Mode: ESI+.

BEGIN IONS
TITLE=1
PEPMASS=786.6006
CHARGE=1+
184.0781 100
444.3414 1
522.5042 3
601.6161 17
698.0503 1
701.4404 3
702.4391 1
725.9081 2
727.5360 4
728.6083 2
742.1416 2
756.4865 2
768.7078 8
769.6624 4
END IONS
Ion formula C44H85NO8P+; adduct and structure open. Some main peaks are unassigned, so the spectrum may be mixed. RT = 41.4 min

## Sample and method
Sample origin: Homo sapiens
Mass spectrometer: LTQ Orbitrap Velos
Study design: Lipidomics of primary human airway epithelial cells infected with recombinant icMERS-CoV or mock-treated, sampled over a 0 to 48 h time course. The design compares infected with time-matched mock cells to define the host lipid response.
Extract: MPLEx chloroform/methanol, lipid phase
Method: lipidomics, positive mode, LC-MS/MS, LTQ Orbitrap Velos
Time: 12 h
Material: primary human airway epithelial cells
Treatment: icMERS-CoV infection
Study: Primary human airway epithelial cells lipidome response to an icMERS coronavirus
